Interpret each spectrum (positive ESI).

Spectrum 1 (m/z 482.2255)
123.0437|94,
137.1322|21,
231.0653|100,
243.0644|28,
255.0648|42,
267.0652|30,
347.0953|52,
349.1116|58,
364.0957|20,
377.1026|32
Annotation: By mass alone: 137.1322 C10H17+, 123.0437 C7H7O2+. Elutes at 4.6 min.

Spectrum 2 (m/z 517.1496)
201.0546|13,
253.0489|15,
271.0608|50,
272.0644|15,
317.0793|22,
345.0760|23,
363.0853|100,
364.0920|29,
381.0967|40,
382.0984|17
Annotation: Best ion formula, uncertain: C29H25O9+. (p = 0.56). Elutes at 4.6 min.
Peak formulas, by exact mass: m/z 201.0546 C12H9O3+; m/z 253.0489 C15H9O4+; m/z 271.0608 C15H11O5+; m/z 345.0760 C21H13O5+; m/z 363.0853 C21H15O6+; m/z 381.0967 C21H17O7+
Chance of each structure for C29H24O9 [M+H]+: Oc1ccc(C2Oc3cc(O)c4c(c3CC2O)OC(c2ccc(O)cc2O)C4c2cc(O)cc(O)c2)cc1: 0.15; Oc1ccc(C2Oc3cc(O)c4c(c3CC2O)OC(c2ccc(O)c(O)c2)C4c2cc(O)cc(O)c2)cc1: 0.08; none of these: 0.77

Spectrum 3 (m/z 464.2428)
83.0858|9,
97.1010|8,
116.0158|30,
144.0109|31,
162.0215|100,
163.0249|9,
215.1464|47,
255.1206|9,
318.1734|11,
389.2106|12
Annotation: Mass differences fit C2H5NO2 to 389.2106. By mass alone: 97.1010 C7H13+, 83.0858 C6H11+. Elutes at 4.7 min.

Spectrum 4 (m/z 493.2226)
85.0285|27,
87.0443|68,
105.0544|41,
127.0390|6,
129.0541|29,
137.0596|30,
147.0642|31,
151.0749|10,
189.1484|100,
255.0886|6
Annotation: By mass alone: 137.0596 C8H9O2+, 129.0541 C6H9O3+, 127.0390 C6H7O3+, 105.0544 C4H9O3+, 87.0443 C4H7O2+, 85.0285 C4H5O2+. Elutes at 4.7 min.

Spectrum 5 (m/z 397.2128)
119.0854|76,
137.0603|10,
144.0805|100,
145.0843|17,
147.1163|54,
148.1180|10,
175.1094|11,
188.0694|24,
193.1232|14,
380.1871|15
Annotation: Mass differences fit NH3 to 380.1871. By mass alone: 147.1163 C11H15+, 144.0805 C10H10N+, 119.0854 C9H11+. Elutes at 4.8 min.

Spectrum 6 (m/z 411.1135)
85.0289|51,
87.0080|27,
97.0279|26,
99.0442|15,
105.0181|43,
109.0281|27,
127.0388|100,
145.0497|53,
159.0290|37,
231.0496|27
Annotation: Best ion formula, uncertain: C15H23O13+. (p = 0.80). Elutes at 4.8 min.
Peak formulas, by exact mass: m/z 85.0289 C4H5O2+; m/z 87.0080 C3H3O3+; m/z 97.0279 C5H5O2+; m/z 99.0442 C5H7O2+; m/z 105.0181 C3H5O4+; m/z 109.0281 C6H5O2+; m/z 127.0388 C6H7O3+; m/z 145.0497 C6H9O4+; m/z 159.0290 C6H7O5+; m/z 231.0496 C9H11O7+
Chance of each structure for C15H24O14 [M+H-H2O]+: O=C(O)CC(=O)OCC1OC(OC2C(CO)OC(O)C(O)C2O)C(O)C(O)C1O (in silico): 0.11; O=C(O)CC(=O)OCC1OC(OCC2OC(O)C(O)C(O)C2O)C(O)C(O)C1O (in silico): 0.06; none of these: 0.83

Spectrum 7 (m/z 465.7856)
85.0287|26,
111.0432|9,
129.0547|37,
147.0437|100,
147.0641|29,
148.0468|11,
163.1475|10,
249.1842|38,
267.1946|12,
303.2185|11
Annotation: By mass alone: 163.1475 C12H19+, 129.0547 C6H9O3+, 85.0287 C4H5O2+. Elutes at 4.9 min.

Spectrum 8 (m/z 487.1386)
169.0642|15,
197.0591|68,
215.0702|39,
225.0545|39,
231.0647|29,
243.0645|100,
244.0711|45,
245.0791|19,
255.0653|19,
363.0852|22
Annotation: Tentatively cassigarol E, Oc1cc(O)cc(C=Cc2ccc3c(c2)OC(c2ccc(O)c(O)c2)C(c2cc(O)cc(O)c2)O3)c1 or a related isomer (C28H22O8, [M+H]+). (p = 0.51). Elutes at 4.9 min.
Peak formulas, by exact mass: m/z 169.0642 C12H9O+; m/z 197.0591 C13H9O2+; m/z 215.0702 C13H11O3+; m/z 225.0545 C14H9O3+; m/z 231.0647 C13H11O4+; m/z 243.0645 C14H11O4+; m/z 255.0653 C15H11O4+; m/z 363.0852 C21H15O6+
Chance of each structure for C28H22O8 [M+H]+: cassigarol E, Oc1cc(O)cc(C=Cc2ccc3c(c2)OC(c2ccc(O)c(O)c2)C(c2cc(O)cc(O)c2)O3)c1: 0.20; Maackin, Oc1cc(O)cc(C=Cc2ccc3c(c2)OC(c2cc(O)cc(O)c2)C(c2ccc(O)c(O)c2)O3)c1: 0.10; none of these: 0.70

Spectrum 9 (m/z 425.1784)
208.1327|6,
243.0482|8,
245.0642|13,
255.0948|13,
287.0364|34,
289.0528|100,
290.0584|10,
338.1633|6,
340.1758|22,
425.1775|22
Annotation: C19H30NaO9+; most likely C19H30O9 as [M+Na]+. No structure assigned. A better scan would help confirm this. (p = 0.90). Elutes at 5.0 min.
Peak formulas, by exact mass: m/z 287.0364 C9H12NaO9+; m/z 289.0528 C9H14NaO9+; m/z 425.1775 C19H30NaO9+ (precursor)
Chance of each structure for C19H30O9 [M+Na]+: C=CC(C)(CCC=C(C)C)OC1OC(COC(=O)CC(=O)O)C(O)C(O)C1O: 0.25; CC(C)=CCCC(C)=CCOC1OC(COC(=O)CC(=O)O)C(O)C(O)C1O: 0.16; none of these: 0.59

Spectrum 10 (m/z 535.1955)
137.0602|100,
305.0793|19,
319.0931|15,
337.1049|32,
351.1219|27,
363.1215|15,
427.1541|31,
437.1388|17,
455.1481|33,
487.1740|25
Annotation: Tentatively COc1cc(C2Oc3c(OC)cc(C4Oc5c(OC)cc(C=CC=O)cc5C4CO)cc3C2CO)ccc1O or a related isomer (C30H30O9, [M+H]+). (p = 0.51). Elutes at 5.1 min.
Peak formulas, by exact mass: m/z 137.0602 C8H9O2+; m/z 351.1219 C21H19O5+; m/z 363.1215 C22H19O5+; m/z 427.1541 C27H23O5+; m/z 437.1388 C28H21O5+; m/z 455.1481 C28H23O6+; m/z 487.1740 C29H27O7+
Chance of each structure for C30H30O9 [M+H]+: COc1cc(C2Oc3c(OC)cc(C4Oc5c(OC)cc(C=CC=O)cc5C4CO)cc3C2CO)ccc1O: 0.43; none of these: 0.57

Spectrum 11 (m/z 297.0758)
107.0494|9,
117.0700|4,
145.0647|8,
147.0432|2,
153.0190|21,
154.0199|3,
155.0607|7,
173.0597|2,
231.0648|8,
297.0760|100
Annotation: C17H13O5+; most likely C17H12O5 as [M+H]+. No structure assigned. (p = 0.77). Elutes at 5.3 min.
Peak formulas, by exact mass: m/z 107.0494 C7H7O+; m/z 117.0700 C9H9+; m/z 145.0647 C10H9O+; m/z 147.0432 C9H7O2+; m/z 153.0190 C7H5O4+; m/z 173.0597 C11H9O2+; m/z 231.0648 C13H11O4+; m/z 297.0760 C17H13O5+ (precursor)
Chance of each structure for C17H12O5 [M+H]+: O=c1cc(C=Cc2ccc(O)cc2)oc2cc(O)cc(O)c12: 0.49; none of these: 0.51

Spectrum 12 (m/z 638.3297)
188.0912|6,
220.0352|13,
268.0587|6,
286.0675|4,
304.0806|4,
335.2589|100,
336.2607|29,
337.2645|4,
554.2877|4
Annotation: C29H53NO12P+; most likely C29H52NO12P as [M+H]+. No structure assigned. Likely class: Glycerophospholipids. (p = 0.89). Elutes at 6.2 min.
Peak formulas, by exact mass: m/z 188.0912 C8H14NO4+; m/z 268.0587 C8H15NO7P+; m/z 286.0675 C8H17NO8P+; m/z 304.0806 C15H14NO6+; m/z 554.2877 C28H45NO8P+

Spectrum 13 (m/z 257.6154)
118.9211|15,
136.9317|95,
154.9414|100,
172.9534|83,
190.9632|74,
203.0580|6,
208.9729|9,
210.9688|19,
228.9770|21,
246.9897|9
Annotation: Reads as inorganic or metal-containing ion. (p = 0.80). Elutes at 6.4 min.

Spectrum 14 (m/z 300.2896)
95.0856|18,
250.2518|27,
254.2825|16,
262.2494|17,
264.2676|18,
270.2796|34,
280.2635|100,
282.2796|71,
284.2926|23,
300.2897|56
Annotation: C18H38NO2+; most likely C18H37NO2 as [M+H]+. No structure assigned. (p = 0.88). Elutes at 6.4 min.
Peak formulas, by exact mass: m/z 95.0856 C7H11+; m/z 250.2518 C17H32N+; m/z 264.2676 C18H34N+; m/z 270.2796 C17H36NO+; m/z 282.2796 C18H36NO+; m/z 300.2897 C18H38NO2+ (precursor)

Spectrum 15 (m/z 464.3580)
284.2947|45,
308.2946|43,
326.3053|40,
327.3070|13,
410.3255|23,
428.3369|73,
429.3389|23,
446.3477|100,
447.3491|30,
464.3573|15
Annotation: C24H50NO7+; most likely C24H49NO7 as [M+H]+. No structure assigned. (p = 0.87). Elutes at 6.5 min.
Peak formulas, by exact mass: m/z 284.2947 C18H38NO+; m/z 326.3053 C20H40NO2+; m/z 410.3255 C24H44NO4+; m/z 428.3369 C24H46NO5+; m/z 446.3477 C24H48NO6+; m/z 464.3573 C24H50NO7+ (precursor)
Chance of each structure for C24H49NO7 [M+H]+: CCCCCCCCCCCCCCCC(O)C(N)C(O)C1OC(CO)C(O)C(O)C1O: 0.31; CCCCCCCCCCCCCCCC(O)C(CO)NC(C=O)C(O)C(O)C(O)CO (in silico): 0.03; none of these: 0.66

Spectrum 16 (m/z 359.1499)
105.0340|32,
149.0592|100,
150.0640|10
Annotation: [M+H]+ of C20H22O6, probably Triethylene glycol dibenzoate, O=C(OCCOCCOCCOC(=O)c1ccccc1)c1ccccc1. (p = 0.89). Elutes at 6.6 min.
Peak formulas, by exact mass: m/z 105.0340 C7H5O+ benzoyl; m/z 149.0592 C9H9O2+
Chance of each structure for C20H22O6 [M+H]+: Triethylene glycol dibenzoate, O=C(OCCOCCOCCOC(=O)c1ccccc1)c1ccccc1: 0.89; none of these: 0.11

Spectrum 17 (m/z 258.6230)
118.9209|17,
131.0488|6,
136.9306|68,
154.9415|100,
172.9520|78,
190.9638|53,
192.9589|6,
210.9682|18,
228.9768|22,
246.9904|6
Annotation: Reads as inorganic or metal-containing ion. (p = 0.80). Elutes at 6.7 min.

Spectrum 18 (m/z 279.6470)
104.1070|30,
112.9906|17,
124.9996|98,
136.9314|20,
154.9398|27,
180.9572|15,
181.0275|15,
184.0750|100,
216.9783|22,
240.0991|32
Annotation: Not annotated. Elutes at 6.7 min.

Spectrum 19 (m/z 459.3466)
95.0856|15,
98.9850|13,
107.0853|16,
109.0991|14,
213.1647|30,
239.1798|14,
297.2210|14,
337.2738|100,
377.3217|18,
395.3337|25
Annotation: Best ion formula, uncertain: C29H47O4+. Likely class: Steroids and steroid derivatives. (p = 0.80). Elutes at 7.4 min.
Peak formulas, by exact mass: m/z 95.0856 C7H11+; m/z 107.0853 C8H11+; m/z 239.1798 C18H23+; m/z 297.2210 C21H29O+; m/z 337.2738 C21H37O3+

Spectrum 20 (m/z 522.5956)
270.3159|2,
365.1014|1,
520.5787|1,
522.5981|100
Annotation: Ion formula C36H76N+; adduct and structure open. A better scan would help confirm this. Elutes at 13.0 min.

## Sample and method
Source given for the study: food metagenome
Acquired on: maXis
Method: dilution 1x
Material: Frederick (purple) passion fruit
Dataset: GFOP - subsets - Qemistree
